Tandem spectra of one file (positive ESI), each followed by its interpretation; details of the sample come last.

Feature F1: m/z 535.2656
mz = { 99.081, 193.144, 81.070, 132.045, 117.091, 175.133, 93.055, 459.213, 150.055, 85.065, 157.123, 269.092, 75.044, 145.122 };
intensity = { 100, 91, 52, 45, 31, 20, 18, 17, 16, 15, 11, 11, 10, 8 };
ion = ["C6H11O+", "C9H21O4+", "C6H9+", "C8H6NO+", "C6H13O2+", "C9H19O3+", "C3H9O3+", "C24H31N2O7+", "C8H8NO2+", "C5H9O+", "C9H17O2+", "C15H13N2O3+", "C3H7O2+", "C8H17O2+"]
Annotation: Ion C27H39N2O9+, likely [M+H]+ of C27H38N2O9; structure open. RT 7.1 min.

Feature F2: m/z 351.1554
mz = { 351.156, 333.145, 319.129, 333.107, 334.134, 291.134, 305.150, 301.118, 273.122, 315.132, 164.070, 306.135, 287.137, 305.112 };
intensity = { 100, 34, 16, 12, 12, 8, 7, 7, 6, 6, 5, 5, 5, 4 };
ion = ["C17H23N2O6+ precursor", "C17H21N2O5+", "C16H19N2O5+", "", "", "C15H19N2O4+", "C16H21N2O4+", "C16H17N2O4+", "", "", "C9H10NO2+", "", "C13H21NO6+•", ""]
Annotation: Ion formula probably C17H23N2O6+. RT 3.0 min.

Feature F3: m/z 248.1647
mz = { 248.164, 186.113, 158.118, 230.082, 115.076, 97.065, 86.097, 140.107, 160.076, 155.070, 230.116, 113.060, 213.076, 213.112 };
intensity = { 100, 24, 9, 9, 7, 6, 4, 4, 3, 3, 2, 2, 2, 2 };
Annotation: Ion formula probably C15H22NO2+. RT 2.3 min.

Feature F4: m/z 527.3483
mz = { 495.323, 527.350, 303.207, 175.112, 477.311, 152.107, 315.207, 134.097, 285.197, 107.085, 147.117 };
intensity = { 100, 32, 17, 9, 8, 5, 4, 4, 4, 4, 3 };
ion = ["C30H43N2O4+", "C31H47N2O5+ precursor", "C18H27N2O2+", "C12H15O+", "C30H41N2O3+", "C9H14NO+", "C19H27N2O2+", "", "", "", ""]
Annotation: Ion C31H47N2O5+, likely [M+H]+ of C31H46N2O5; structure open. RT 6.9 min.

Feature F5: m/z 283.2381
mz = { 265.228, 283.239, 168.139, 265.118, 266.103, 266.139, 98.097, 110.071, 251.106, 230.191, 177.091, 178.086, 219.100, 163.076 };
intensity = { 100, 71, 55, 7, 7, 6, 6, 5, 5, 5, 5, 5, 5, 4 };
ion = ["C16H29N2O+", "C16H31N2O2+ precursor", "C10H18NO+", "", "", "", "C6H12N+", "", "", "C16H24N+", "", "", "", ""]
Annotation: Ion formula probably C16H31N2O2+. Another ion of the same compound would help confirm this. RT 3.3 min.

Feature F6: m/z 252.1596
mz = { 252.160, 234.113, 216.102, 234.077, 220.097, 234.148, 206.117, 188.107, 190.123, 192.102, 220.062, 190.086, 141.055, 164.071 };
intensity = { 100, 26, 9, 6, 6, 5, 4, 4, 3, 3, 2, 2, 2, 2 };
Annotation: Ion formula probably C14H22NO3+. RT 2.7 min.

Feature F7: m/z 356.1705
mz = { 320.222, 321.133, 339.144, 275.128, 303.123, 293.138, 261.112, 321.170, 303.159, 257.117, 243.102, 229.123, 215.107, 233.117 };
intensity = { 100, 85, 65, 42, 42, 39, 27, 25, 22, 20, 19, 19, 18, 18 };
ion = ["", "C17H21O6+", "C17H23O7+", "C16H19O4+", "C17H19O5+", "C16H21O5+", "C15H17O4+", "", "", "C16H17O3+", "C15H15O3+", "C15H17O2+", "C14H15O2+", "C14H17O3+"]
Annotation: Ion C17H26NO7+, likely [M+NH4]+ of C17H22O7; structure open. RT 5.0 min.

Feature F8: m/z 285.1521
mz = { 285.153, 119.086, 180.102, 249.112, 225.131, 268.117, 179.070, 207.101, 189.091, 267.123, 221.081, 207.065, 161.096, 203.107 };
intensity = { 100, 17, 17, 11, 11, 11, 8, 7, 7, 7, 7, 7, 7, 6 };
ion = ["C15H25O3S+ precursor", "C9H11+", "", "", "C13H21OS+", "", "C10H11O3+", "C12H15O3+", "C12H13O2+", "", "", "", "C11H13O+", "C13H15O2+"]
Annotation: Ion formula probably C15H25O3S+. A better scan would help confirm this. RT 3.8 min.

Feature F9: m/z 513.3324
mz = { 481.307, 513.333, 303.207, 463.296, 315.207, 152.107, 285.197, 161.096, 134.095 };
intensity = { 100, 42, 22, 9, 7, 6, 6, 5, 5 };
ion = ["C29H41N2O4+", "C30H45N2O5+ precursor", "C18H27N2O2+", "C29H39N2O3+", "C19H27N2O2+", "C9H14NO+", "C18H25N2O+", "C11H13O+", ""]
Annotation: Ion C30H45N2O5+, likely [M+H]+ of C30H44N2O5; structure open. RT 6.5 min.

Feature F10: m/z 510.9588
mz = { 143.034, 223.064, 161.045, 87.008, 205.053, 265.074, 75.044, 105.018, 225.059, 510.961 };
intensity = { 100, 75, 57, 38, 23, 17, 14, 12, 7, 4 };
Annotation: Low-mass fragments fit 161.045 C6H9O5+, 143.034 C6H7O4+, 105.018 C3H5O4+, 87.008 C3H3O3+, 75.044 C3H7O2+. RT 6.6 min.

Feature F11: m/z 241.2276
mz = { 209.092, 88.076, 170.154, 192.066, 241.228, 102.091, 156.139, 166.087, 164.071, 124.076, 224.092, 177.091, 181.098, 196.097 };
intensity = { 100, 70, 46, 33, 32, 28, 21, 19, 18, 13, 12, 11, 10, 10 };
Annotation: Ion formula probably C14H29N2O+. This spectrum alone may not be enough to confirm it. RT 3.0 min.

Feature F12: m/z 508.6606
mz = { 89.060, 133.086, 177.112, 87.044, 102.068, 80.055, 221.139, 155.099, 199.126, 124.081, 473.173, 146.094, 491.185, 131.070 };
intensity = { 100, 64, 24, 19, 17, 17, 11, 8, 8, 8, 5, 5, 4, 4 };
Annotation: Low-mass fragments fit 133.086 C6H13O3+, 89.060 C4H9O2+, 87.044 C4H7O2+. Possible markers: 133.086 (polyethylene glycol unit), 89.060 (polyethylene glycol unit). RT 6.0 min.

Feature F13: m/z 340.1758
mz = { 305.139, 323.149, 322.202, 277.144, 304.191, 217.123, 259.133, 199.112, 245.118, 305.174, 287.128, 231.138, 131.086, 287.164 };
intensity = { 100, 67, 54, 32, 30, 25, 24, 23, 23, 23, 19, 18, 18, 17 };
ion = ["C17H21O5+", "C17H23O6+", "", "C16H21O4+", "", "C14H17O2+", "C16H19O3+", "C14H15O+", "C15H17O3+", "", "C17H19O4+", "C15H19O2+", "C10H11+", ""]
Annotation: Ion C17H26NO6+, likely [M+NH4]+ of C17H22O6; structure open. RT 6.1 min.

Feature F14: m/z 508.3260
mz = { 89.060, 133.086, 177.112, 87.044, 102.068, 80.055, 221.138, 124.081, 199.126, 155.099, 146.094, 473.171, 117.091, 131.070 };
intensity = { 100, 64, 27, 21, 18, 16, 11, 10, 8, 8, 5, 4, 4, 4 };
ion = ["", "", "", "C4H7O2+", "", "", "", "", "", "", "", "", "", ""]
Annotation: Ion formula probably C28H46NO7+. A better scan would help confirm this. RT 6.0 min.

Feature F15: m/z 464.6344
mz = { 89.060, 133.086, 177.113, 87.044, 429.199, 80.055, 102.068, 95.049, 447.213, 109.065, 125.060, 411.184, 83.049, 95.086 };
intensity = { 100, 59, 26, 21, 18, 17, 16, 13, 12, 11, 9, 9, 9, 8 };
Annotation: Low-mass fragments fit 133.086 C6H13O3+, 125.060 C7H9O2+, 109.065 C7H9O+, 95.086 C7H11+, 95.049 C6H7O+, 89.060 C4H9O2+, 87.044 C4H7O2+, 83.049 C5H7O+. Possible markers: 133.086 (polyethylene glycol unit), 89.060 (polyethylene glycol unit). RT 5.9 min.

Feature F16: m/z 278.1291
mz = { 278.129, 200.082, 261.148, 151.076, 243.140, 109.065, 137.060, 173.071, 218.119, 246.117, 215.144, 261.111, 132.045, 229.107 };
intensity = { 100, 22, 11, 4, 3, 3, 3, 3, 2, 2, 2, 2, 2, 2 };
ion = ["C17H16N3O+ precursor", "C11H10N3O+", "", "", "", "C7H9O+", "", "C10H9N2O+", "", "", "", "", "C8H6NO+", ""]
Annotation: [M+H]+ of C17H15N3O; probably Coelenteramine, Nc1ncc(-c2ccc(O)cc2)nc1Cc1ccccc1 or a near isomer. RT 7.3 min.
Possible structures for C17H15N3O [M+H]+ (probability): Coelenteramine, Nc1ncc(-c2ccc(O)cc2)nc1Cc1ccccc1 30% | other 70%

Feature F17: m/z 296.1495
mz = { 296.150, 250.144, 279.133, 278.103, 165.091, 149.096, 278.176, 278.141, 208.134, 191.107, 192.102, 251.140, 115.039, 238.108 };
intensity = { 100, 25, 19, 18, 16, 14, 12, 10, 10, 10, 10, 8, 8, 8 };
ion = ["C15H22NO5+ precursor", "C14H20NO3+", "", "", "C10H13O2+", "C10H13O+", "", "", "C12H18NO2+", "C12H15O2+", "C11H14NO2+", "", "C5H7O3+", "C12H16NO4+"]
Annotation: Ion C15H22NO5+, likely [M+H]+ of C15H21NO5; structure open. RT 2.8 min.

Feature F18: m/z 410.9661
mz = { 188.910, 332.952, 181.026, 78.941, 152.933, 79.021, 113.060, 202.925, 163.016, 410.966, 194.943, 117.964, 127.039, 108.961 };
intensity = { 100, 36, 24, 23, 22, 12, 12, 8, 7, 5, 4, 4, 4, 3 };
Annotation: Likely inorganic or metal-containing ion. RT 6.4 min.

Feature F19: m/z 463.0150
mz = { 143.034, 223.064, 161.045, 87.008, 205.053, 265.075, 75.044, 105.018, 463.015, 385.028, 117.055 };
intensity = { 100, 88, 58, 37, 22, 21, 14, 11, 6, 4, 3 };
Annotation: Tentative formulas, best first: C11H17N2O14P2+ 0.77. The first would be C11H16N2O14P2 as [M+H]+. Under C11H17N2O14P2+: peaks explained: 161.045 C6H9O5+, 143.034 C6H7O4+, 105.018 C3H5O4+, 87.008 C3H3O3+, 75.044 C3H7O2+. RT 6.4 min.

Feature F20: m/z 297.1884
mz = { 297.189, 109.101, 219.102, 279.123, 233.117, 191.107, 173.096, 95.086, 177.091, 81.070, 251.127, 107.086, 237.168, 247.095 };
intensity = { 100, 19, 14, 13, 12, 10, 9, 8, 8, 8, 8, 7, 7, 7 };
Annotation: Neutral losses: C2H4O2 to 237.168. Low-mass fragments fit 109.101 C8H13+, 107.086 C8H11+, 95.086 C7H11+, 81.070 C6H9+. RT 5.0 min.

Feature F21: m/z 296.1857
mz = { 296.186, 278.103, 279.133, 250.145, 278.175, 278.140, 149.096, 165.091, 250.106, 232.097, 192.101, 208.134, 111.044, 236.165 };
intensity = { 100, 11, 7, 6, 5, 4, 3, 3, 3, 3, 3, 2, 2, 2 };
ion = ["C16H26NO4+ precursor", "", "", "C14H20NO3+", "C16H24NO3+", "", "C10H13O+", "C10H13O2+", "", "", "C11H14NO2+", "C12H18NO2+", "C6H7O2+", "C14H22NO2+"]
Annotation: Ion formula probably C16H26NO4+. RT 2.5 min.

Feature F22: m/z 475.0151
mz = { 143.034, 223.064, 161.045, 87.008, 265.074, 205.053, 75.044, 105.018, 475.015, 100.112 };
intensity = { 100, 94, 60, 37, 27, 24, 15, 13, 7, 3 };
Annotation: Likely metal adduct ion. RT 6.9 min.

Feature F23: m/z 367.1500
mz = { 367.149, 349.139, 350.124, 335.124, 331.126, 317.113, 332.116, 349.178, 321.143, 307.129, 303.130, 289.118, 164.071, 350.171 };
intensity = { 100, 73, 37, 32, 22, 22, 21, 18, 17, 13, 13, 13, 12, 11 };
ion = ["C17H23N2O7+ precursor", "C17H21N2O6+", "C17H20NO7+", "C16H19N2O6+", "", "C16H17N2O5+", "", "", "", "C15H19N2O5+", "", "C15H17N2O4+", "C9H10NO2+", ""]
Annotation: Composition C17H23N2O7+; not identified further. A better scan would help confirm this. RT 3.1 min.

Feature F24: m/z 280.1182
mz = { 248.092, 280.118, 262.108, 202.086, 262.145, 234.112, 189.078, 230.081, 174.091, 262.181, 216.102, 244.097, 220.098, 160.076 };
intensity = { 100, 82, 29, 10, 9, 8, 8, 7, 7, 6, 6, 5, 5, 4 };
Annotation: Probably not a sample metabolite as such: calcium adduct ion, CaC11H23NO3Na+. RT 2.8 min.

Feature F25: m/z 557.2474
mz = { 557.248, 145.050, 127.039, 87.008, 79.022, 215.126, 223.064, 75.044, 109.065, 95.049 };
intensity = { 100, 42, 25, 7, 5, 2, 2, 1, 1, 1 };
ion = ["C27H38N2NaO9+ precursor", "C6H9O4+", "C6H7O3+", "C3H3O3+", "", "C9H20NaO4+", "", "", "", ""]
Annotation: Ion C27H38N2NaO9+, likely [M+Na]+ of C27H38N2O9; structure open. Another ion of the same compound would help confirm this. RT 7.2 min.

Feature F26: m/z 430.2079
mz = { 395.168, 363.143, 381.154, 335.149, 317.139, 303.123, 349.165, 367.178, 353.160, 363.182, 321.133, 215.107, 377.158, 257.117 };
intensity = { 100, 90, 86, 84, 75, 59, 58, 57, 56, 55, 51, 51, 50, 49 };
ion = ["", "C19H23O7+", "C19H25O8+", "C18H23O6+", "C18H21O5+", "C17H19O5+", "C19H25O6+", "", "C18H25O7+", "", "C17H21O6+", "C14H15O2+", "", ""]
Annotation: Ion C20H32NO9+, likely [M+NH4]+ of C20H28O9; structure open. RT 7.0 min.

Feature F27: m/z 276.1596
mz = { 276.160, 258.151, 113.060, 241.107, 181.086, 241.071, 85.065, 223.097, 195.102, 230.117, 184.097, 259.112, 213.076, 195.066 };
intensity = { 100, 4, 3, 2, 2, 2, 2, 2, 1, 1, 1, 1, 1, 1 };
ion = ["C16H22NO3+ precursor", "", "C6H9O2+", "", "C10H13O3+", "", "C5H9O+", "", "C11H15O3+", "C14H16NO2+", "C9H14NO3+", "", "", ""]
Annotation: Composition C16H22NO3+; not identified further. RT 2.2 min.

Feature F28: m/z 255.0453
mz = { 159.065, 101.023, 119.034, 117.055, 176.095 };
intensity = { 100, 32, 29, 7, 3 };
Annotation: Tentative formulas, best first: C8H16O5PS+ 0.19. Low-mass fragments fit 101.023 C4H5O3+. RT 1.3 min.

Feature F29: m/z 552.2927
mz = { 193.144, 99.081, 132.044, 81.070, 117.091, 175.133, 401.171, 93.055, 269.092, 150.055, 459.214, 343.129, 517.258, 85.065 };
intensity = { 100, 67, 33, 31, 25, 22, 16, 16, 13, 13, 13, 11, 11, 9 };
ion = ["C9H21O4+", "C6H11O+", "C8H6NO+", "C6H9+", "C6H13O2+", "C9H19O3+", "", "C3H9O3+", "C15H13N2O3+", "C8H8NO2+", "C24H31N2O7+", "", "", "C5H9O+"]
Annotation: Ion formula probably C27H42N3O9+. RT 7.2 min.

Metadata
Source given for the study: Ocean Environmental Samples
Instrument: Q Exactive
Study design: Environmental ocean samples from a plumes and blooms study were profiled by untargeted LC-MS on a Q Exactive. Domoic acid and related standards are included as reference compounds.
Method: Q Exactive LC-MS
Study: 220420 PlumesBlooms EnvMetabOrbi
